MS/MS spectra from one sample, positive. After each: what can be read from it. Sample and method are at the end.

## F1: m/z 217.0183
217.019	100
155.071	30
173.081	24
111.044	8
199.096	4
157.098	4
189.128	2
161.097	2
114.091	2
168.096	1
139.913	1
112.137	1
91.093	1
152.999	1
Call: Small ions: 111.044 C6H7O2+. Formula: undetermined. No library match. It comes off at 1696 s.

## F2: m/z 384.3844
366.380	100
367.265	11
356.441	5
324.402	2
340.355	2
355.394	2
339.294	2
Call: Composition C24H50NO2+; not identified further. Some main peaks are unassigned, so the spectrum may be mixed. It comes off at 1700 s.

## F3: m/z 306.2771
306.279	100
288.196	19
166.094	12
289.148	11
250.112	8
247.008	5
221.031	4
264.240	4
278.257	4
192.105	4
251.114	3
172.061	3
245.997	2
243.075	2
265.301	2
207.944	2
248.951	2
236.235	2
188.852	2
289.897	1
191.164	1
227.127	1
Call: Ion formula probably C18H37NNaO+. Another ion of the same compound would help confirm this. It comes off at 1749 s.

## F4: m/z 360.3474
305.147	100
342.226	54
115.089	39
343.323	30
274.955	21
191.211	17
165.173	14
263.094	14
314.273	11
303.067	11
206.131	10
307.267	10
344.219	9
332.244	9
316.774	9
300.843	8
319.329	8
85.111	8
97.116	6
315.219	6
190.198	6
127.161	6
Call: Ion formula probably C21H46NO3+. It comes off at 1734 s.

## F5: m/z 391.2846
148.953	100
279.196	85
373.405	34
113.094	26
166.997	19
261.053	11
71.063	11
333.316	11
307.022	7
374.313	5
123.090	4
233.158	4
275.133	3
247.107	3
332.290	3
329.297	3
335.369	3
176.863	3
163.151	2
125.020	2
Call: Ion formula probably C24H39O4+. Some main peaks are unassigned, so the spectrum may be mixed. It comes off at 1731 s.

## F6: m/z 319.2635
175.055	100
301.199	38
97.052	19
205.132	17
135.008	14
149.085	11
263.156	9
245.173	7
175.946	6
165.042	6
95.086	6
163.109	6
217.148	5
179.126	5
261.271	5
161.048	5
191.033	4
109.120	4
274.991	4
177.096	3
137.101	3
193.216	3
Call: Ion formula probably C21H35O2+. It comes off at 1743 s.

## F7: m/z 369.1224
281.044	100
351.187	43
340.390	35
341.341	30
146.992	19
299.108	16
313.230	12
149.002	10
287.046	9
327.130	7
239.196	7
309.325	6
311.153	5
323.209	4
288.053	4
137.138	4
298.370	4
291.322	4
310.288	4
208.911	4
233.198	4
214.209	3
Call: Reads as siloxane background ion. A better scan would help confirm this. It comes off at 1718 s.

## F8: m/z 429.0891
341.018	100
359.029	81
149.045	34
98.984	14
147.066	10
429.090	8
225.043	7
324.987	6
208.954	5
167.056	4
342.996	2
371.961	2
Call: Reads as siloxane background ion. It comes off at 1732 s.

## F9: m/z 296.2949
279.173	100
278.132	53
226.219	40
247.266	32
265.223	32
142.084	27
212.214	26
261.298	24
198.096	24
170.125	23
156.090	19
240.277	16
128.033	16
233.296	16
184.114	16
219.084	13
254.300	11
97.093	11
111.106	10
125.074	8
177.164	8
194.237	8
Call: Composition C19H38NO+; not identified further. A better scan would help confirm this. Some main peaks are unassigned, so the spectrum may be mixed. It comes off at 1708 s.

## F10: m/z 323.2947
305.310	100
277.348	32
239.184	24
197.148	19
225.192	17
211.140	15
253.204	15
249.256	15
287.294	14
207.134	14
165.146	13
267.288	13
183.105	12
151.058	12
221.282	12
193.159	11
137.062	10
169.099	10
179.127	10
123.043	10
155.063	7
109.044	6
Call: Composition C21H39O2+; not identified further. A better scan would help confirm this. Some main peaks are unassigned, so the spectrum may be mixed. It comes off at 1706 s.

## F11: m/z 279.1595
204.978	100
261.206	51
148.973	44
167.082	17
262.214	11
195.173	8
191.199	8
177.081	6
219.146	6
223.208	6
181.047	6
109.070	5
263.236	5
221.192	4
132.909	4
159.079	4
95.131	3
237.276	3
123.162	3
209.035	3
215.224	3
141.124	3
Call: Composition C16H23O4+; not identified further. A better scan would help confirm this. Some main peaks are unassigned, so the spectrum may be mixed. It comes off at 1724 s.

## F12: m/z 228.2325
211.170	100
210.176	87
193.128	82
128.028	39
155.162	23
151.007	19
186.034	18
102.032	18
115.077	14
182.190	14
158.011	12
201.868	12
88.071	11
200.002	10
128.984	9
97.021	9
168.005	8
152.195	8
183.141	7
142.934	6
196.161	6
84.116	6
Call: Ion formula probably C14H30NO+. A better scan would help confirm this. Some main peaks are unassigned, so the spectrum may be mixed. It comes off at 1752 s.

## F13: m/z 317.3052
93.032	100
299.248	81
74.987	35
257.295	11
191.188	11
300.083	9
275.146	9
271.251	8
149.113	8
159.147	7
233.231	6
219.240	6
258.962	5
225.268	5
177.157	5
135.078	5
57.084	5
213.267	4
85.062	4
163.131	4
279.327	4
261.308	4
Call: Ion formula probably C19H41O3+. A better scan would help confirm this. Some main peaks are unassigned, so the spectrum may be mixed. It comes off at 1713 s.

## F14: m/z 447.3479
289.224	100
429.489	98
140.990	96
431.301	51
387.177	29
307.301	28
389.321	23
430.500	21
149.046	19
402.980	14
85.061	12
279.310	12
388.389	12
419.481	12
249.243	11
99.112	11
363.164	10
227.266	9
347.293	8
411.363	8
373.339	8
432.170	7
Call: Ion formula probably C28H47O4+. A better scan would help confirm this. It comes off at 1701 s.

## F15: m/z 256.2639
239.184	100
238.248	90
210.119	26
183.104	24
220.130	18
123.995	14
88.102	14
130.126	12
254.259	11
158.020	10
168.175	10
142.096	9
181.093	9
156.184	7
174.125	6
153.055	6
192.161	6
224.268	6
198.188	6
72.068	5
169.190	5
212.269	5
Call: Ion formula probably C16H34NO+. A better scan would help confirm this. It comes off at 1739 s.

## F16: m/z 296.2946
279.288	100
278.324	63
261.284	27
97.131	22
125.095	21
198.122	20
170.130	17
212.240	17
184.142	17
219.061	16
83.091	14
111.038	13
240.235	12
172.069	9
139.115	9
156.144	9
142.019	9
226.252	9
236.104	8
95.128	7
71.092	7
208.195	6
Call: Composition C19H38NO+; not identified further. A better scan would help confirm this. Some main peaks are unassigned, so the spectrum may be mixed. It comes off at 1772 s.

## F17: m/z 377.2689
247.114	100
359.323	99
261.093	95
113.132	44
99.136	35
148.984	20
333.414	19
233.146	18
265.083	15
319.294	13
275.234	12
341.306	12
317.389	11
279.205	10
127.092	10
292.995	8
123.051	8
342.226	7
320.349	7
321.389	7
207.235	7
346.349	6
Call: Ion formula probably C23H37O4+. A better scan would help confirm this. Some main peaks are unassigned, so the spectrum may be mixed. It comes off at 1726 s.

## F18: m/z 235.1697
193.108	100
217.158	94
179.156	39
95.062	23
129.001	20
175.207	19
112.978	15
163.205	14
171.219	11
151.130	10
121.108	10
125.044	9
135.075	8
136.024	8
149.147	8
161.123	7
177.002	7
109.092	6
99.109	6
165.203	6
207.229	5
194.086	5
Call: Ion formula probably C15H23O2+. Some main peaks are unassigned, so the spectrum may be mixed. It comes off at 1698 s.

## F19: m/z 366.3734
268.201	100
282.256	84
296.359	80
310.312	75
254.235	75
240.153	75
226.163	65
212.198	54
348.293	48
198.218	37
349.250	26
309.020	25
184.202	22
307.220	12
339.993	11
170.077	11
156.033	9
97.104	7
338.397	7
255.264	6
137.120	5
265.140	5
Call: Composition C24H48NO+; not identified further. A better scan would help confirm this. Some main peaks are unassigned, so the spectrum may be mixed. It comes off at 1717 s.

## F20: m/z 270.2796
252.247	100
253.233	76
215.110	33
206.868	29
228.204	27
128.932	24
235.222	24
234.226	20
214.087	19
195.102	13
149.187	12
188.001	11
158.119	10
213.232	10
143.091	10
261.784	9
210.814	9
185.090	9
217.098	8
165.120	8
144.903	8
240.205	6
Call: Ion formula probably C17H36NO+. A better scan would help confirm this. It comes off at 1709 s.

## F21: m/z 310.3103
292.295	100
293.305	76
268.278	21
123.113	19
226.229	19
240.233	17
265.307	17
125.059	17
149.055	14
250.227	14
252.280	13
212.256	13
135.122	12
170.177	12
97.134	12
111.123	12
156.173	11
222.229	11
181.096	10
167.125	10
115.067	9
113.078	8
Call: Ion formula probably C20H40NO+. It comes off at 1696 s.

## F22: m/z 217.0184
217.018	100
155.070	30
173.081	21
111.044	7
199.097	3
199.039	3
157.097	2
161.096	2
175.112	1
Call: Small ions: 111.044 C6H7O2+. Formula: undetermined. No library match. It comes off at 1763 s.

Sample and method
Sample origin: Homo sapiens
Mass spectrometer: LTQ Orbitrap Velos
Method: lipidomics, positive mode
Time: 0 hours
Treatment: MERS-CoV delta16 mutant infection
Material: Calu-3 2B4 cells
Title: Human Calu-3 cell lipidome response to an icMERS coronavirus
